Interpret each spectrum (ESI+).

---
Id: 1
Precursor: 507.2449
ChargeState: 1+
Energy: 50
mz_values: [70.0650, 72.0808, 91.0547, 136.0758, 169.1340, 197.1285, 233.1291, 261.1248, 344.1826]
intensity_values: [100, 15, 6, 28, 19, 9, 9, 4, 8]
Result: By mass alone: 136.0758 C8H10NO+, 72.0808 C4H10N+, 70.0650 C4H8N+. Possible markers: 136.0758 (tyrosine immonium), 70.0650 (proline immonium). RT = 6.9 min

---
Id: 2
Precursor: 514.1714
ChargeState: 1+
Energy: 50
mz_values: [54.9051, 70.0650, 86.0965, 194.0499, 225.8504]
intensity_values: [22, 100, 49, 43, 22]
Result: By mass alone: 86.0965 C5H12N+, 70.0650 C4H8N+. Possible markers: 86.0965 (leucine or isoleucine immonium), 70.0650 (proline immonium). RT = 6.9 min

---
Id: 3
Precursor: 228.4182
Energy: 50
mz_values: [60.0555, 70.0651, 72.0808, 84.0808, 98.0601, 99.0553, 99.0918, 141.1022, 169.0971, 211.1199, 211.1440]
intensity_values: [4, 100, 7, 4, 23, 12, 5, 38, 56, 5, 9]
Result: No annotation. The spectrum may be mixed. RT = 6.9 min

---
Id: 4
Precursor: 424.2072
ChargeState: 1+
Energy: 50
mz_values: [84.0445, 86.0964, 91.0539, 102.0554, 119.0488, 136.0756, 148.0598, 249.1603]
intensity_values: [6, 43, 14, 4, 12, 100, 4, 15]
annotation: ["C4H6NO+", "C5H12N+", "C7H7+", "C4H8NO2+", "C8H7O+", "C8H10NO+", "C5H10NO4+", "C14H21N2O2+ (loss of C6H9NO5)"]
Result: Tentatively Tyr-Ile-Glu, CCC(C)C(NC(=O)C(N)Cc1ccc(O)cc1)C(=O)NC(CCC(=O)O)C(=O)O or a related isomer (C20H29N3O7, [M+H]+). Likely class: Polypeptides. RT = 7.0 min.
Structure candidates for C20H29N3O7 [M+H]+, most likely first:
  Tyr-Leu-Glu, CC(C)CC(NC(=O)C(N)Cc1ccc(O)cc1)C(=O)NC(CCC(=O)O)C(=O)O: 30%
  Tyr-Ile-Glu, CCC(C)C(NC(=O)C(N)Cc1ccc(O)cc1)C(=O)NC(CCC(=O)O)C(=O)O: 5%
  Tyr-Glu-Leu, CC(C)CC(NC(=O)C(CCC(=O)O)NC(=O)C(N)Cc1ccc(O)cc1)C(=O)O: 3%
  something else: 62%

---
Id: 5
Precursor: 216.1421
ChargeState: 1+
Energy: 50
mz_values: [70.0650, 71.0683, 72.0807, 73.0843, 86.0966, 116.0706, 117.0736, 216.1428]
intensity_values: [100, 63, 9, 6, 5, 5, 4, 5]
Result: Likely H-Pro-Val-OH, CC(C)C(NC(=O)C1CCCN1)C(=O)O or a close isomer (C10H18N2O3, [M+H]+). Likely class: Carboxylic acids and derivatives. The selected precursor is its M+1 isotope peak. RT = 6.9 min

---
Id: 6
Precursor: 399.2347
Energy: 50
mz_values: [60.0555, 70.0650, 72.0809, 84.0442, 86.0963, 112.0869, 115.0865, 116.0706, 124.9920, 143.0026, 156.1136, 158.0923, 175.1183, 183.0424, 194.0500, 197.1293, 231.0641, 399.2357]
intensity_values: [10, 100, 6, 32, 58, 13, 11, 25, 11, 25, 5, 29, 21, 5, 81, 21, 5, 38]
annotation: [null, "C4H8N+", "C4H10N+", "C4H6NO+", "C5H12N+", "C5H10N3+", "C5H11N2O+", "C5H10NO2+", null, null, "C7H14N3O+", "C6H12N3O2+", "C6H15N4O2+", null, null, "C10H17N2O2+", null, "C17H31N6O5+ (precursor)"]
Result: Likely Pyroglutamylisoleucylarginine, CCC(C)C(NC(=O)C1CCC(=O)N1)C(=O)NC(CCCN=C(N)N)C(=O)O or a close isomer (C17H30N6O5, [M+H]+). RT = 6.9 min.
Structure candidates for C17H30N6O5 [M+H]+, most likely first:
  CC(C)CC(NC(=O)C1CCC(=O)N1)C(=O)NC(CCCN=C(N)N)C(=O)O: 23%
  Pyroglutamylisoleucylarginine, CCC(C)C(NC(=O)C1CCC(=O)N1)C(=O)NC(CCCN=C(N)N)C(=O)O: 6%
  something else: 71%

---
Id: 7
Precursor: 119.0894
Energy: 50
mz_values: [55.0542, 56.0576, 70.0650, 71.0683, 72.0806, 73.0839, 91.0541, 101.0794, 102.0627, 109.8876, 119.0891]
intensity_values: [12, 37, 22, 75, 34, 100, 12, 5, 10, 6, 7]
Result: Ion formula C5H12NO2+; adduct and structure open. The selected precursor is its M+1 isotope peak. RT = 6.9 min

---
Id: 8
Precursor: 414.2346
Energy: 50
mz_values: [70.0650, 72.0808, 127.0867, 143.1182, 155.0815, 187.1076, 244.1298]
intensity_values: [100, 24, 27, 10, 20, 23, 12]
annotation: ["C4H8N+", "C4H10N+", "C6H11N2O+", "C7H15N2O+", "C7H11N2O2+", "C8H15N2O3+", "C10H18N3O4+ (loss of C8H14N2O2)"]
Result: Tentatively CC(N)C(=O)NC(C(=O)NCC(=O)N1CCCC1C(=O)NC(C)C(=O)O)C(C)C or a related isomer (C18H31N5O6, [M+H]+). Likely class: Polypeptides. RT = 6.9 min.
Structure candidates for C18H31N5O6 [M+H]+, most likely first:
  CC(N)C(=O)NC(C(=O)NCC(=O)N1CCCC1C(=O)NC(C)C(=O)O)C(C)C: 39%
  CC(NC(=O)C1CCCN1C(=O)CNC(=O)C(C)NC(=O)C(N)C(C)C)C(=O)O (in silico): 3%
  something else: 58%

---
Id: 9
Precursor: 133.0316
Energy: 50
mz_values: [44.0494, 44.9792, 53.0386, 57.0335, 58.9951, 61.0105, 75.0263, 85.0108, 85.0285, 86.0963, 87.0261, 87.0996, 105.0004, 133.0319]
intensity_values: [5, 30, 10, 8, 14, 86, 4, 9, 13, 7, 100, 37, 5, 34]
annotation: [null, "CHS+ (loss of C4H8O2)", "C4H5+ (loss of CH4O2S)", "C3H5O+ (loss of C2H4OS)", "C2H3S+ (loss of C3H6O2)", "C2H5S+ (loss of C3H4O2)", "C3H7S+ (loss of C2H2O2)", "C4H5S+ (loss of CH4O2)", "C4H5O2+ (loss of CH4S)", null, "C4H7S+ (loss of CH2O2)", null, "C3H5O2S+ (loss of C2H4)", "C5H9O2S+ (precursor)"]
Result: Ion C5H9O2S+, likely [M+H]+ of C5H8O2S; structure open. RT = 6.9 min.
Structure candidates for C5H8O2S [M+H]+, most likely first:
  3-methylsulfanyloxolan-2-one, CSC1CCOC1=O: 19%
  something else: 81%

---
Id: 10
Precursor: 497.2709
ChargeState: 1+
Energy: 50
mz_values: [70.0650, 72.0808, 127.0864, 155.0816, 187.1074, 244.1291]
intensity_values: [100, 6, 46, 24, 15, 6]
annotation: ["C4H8N+", "C4H10N+", "C6H11N2O+", "C7H11N2O2+", "C8H15N2O3+", "C10H18N3O4+"]
Result: Tentatively CC(NC(=O)C1CCCN1C(=O)CNC(=O)C(NC(=O)C1CCCN1C(=O)CN)C(C)C)C(=O)O or a related isomer (C22H36N6O7, [M+H]+). RT = 6.9 min.
Structure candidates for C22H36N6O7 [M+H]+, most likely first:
  CC(NC(=O)C1CCCN1C(=O)CNC(=O)C(NC(=O)C1CCCN1C(=O)CN)C(C)C)C(=O)O: 55%
  something else: 45%

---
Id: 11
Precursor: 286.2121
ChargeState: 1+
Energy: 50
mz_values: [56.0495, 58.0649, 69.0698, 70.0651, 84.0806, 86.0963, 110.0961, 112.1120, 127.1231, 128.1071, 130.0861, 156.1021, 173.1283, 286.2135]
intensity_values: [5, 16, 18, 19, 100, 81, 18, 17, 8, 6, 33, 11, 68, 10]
annotation: ["C3H6N+", "C3H8N+", "C5H9+", "C4H8N+", "C5H10N+", "C5H12N+", "C7H12N+ (loss of C7H16N2O3)", "C7H14N+ (loss of C7H14N2O3)", "C7H15N2+ (loss of C7H13NO3)", "C7H14NO+ (loss of C7H14N2O2)", "C6H12NO2+ (loss of C8H16N2O)", "C8H14NO2+ (loss of C6H14N2O)", "C8H17N2O2+ (loss of C6H11NO)", "C14H28N3O3+ (precursor)"]
Result: Tentative composition C14H28N3O3+. RT = 6.9 min

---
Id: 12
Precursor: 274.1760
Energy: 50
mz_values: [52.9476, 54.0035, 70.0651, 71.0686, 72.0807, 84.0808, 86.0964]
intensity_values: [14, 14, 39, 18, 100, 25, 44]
annotation: [null, null, "C4H8N+", null, "C4H10N+", "C5H10N+ (loss of C7H14N2O4)", "C5H12N+ (loss of C7H12N2O4)"]
Result: Ion C12H24N3O4+, likely [M+H]+ of C12H23N3O4; structure open. RT = 6.9 min

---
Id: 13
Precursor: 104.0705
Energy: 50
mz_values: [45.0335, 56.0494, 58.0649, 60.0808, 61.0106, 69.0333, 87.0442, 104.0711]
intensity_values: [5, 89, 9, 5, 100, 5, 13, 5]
annotation: ["C2H5O+ (loss of C2H5NO)", "C3H6N+ (loss of CH4O2)", "C3H8N+ (loss of CH2O2)", "C3H10N+ (loss of CO2)", null, "C4H5O+ (loss of H2O + NH3)", "C4H7O2+ (loss of NH3)", "C4H10NO2+ (precursor)"]
Result: Ion C4H10NO2+, likely [M+H]+ of C4H9NO2; structure open. RT = 6.9 min.
Structure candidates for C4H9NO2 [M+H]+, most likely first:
  (3-aminooxetan-3-yl)methanol, NC1(CO)COC1: 11%
  something else: 89%

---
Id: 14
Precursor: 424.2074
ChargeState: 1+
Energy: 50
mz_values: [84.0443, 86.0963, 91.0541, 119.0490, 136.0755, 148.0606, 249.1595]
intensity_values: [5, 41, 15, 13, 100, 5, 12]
annotation: ["C4H6NO+", "C5H12N+", "C7H7+", "C8H7O+", "C8H10NO+", "C5H10NO4+", "C14H21N2O2+ (loss of C6H9NO5)"]
Result: Tentatively Tyr-Ile-Glu, CCC(C)C(NC(=O)C(N)Cc1ccc(O)cc1)C(=O)NC(CCC(=O)O)C(=O)O or a related isomer (C20H29N3O7, [M+H]+). Likely class: Polypeptides. RT = 6.9 min.
Structure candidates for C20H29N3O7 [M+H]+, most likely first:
  Tyr-Leu-Glu, CC(C)CC(NC(=O)C(N)Cc1ccc(O)cc1)C(=O)NC(CCC(=O)O)C(=O)O: 30%
  Tyr-Ile-Glu, CCC(C)C(NC(=O)C(N)Cc1ccc(O)cc1)C(=O)NC(CCC(=O)O)C(=O)O: 5%
  Tyr-Glu-Leu, CC(C)CC(NC(=O)C(CCC(=O)O)NC(=O)C(N)Cc1ccc(O)cc1)C(=O)O: 3%
  something else: 62%

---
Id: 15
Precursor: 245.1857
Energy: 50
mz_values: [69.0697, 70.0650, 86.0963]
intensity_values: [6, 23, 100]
annotation: ["C5H9+ (loss of C7H16N2O3)", "C4H8N+ (loss of C8H17NO3)", "C5H12N+ (loss of C7H13NO3)"]
Result: Tentatively H-Leu-Ile-OH, CCC(C)C(NC(=O)C(N)CC(C)C)C(=O)O or a related isomer (C12H24N2O3, [M+H]+). Likely class: Carboxylic acids and derivatives. RT = 6.9 min

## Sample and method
Sample origin: Escherichia coli
Mass spectrometer: Thermo Orbitrap Exploris 240
This injection: dose: 4x MIC; time: 0 h; strain: clinical isolate; material: culture supernatant
Study: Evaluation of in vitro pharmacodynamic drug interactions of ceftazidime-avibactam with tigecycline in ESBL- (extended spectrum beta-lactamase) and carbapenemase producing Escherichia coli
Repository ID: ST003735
